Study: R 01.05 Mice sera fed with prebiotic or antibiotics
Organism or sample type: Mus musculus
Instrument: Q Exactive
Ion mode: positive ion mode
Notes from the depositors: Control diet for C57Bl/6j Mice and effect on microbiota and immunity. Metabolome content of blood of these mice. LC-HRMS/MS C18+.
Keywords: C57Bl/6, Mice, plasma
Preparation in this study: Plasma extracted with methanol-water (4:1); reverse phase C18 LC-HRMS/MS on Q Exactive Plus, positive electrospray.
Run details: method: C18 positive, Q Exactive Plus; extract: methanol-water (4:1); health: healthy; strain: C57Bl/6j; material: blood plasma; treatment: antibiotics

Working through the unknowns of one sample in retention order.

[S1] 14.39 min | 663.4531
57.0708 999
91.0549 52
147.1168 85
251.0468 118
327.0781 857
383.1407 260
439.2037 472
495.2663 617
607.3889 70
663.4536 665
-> By mass alone: 147.1168 C11H15+, 91.0549 C7H7+, 57.0708 C4H9+.

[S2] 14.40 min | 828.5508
57.0708 305 C4H9+
67.0550 232 C5H7+
71.0737 233
71.0864 162 C5H11+
79.0549 163 C6H7+
81.0707 172 C6H9+
86.0971 999 C5H12N+
91.0548 188 C7H7+
146.9819 850 C2H5NaO4P+
828.5482 390 C46H80NNaO8P+ (precursor)
-> Likely the lipid PC 38:6 (C46H80NO8P, [M+Na]+). Confidence 0.84.

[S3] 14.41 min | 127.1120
55.5555 32
57.0344 999 C3H5O+ loss of C5H10
57.6949 26
71.1313 32
127.1119 103 C8H15O+ (precursor)
-> Likely formula C8H14O ([M+H]+, ion C8H15O+). This scan alone may not settle the call. Confidence 0.77.

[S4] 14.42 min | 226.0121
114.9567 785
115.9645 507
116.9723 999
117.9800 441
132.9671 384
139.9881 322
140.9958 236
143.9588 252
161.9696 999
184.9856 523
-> Likely inorganic or metal-containing ion. Confidence 0.80.

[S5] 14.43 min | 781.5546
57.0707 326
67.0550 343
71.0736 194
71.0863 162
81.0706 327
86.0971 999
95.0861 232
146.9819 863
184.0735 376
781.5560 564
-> Likely the lipid PC 34:2 (C42H80NO8P, [M+Na]+). What was isolated is the M+1 isotope of that ion. Confidence 0.71.

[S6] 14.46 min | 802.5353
57.0708 266 C4H9+
67.0551 288 C5H7+
71.0737 247
79.0550 169 C6H7+
81.0707 211 C6H9+
86.0971 999 C5H12N+
91.0549 183 C7H7+
146.9818 772 C2H5NaO4P+
184.0738 217
802.5374 457 C44H78NNaO8P+ (precursor)
-> Composition C44H78NNaO8P+; not identified further. Class: Glycerophospholipids. Confidence 0.97.

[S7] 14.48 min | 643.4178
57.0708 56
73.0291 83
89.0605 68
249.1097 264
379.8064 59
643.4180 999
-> Tentative composition C36H60NaO8+. This scan alone may not settle the call.

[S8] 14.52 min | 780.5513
55.0551 163 C4H7+
57.0708 379 C4H9+
67.0550 433 C5H7+
71.0738 218
71.0863 207 C5H11+
81.0706 396 C6H9+
86.0971 972 C5H12N+
95.0862 267 C7H11+
146.9819 999 C2H5NaO4P+
780.5507 726 C42H80NNaO8P+ (precursor)
-> Likely formula C42H80NO8P ([M+Na]+, ion C42H80NNaO8P+). Class: Glycerophospholipids. Confidence 0.89.
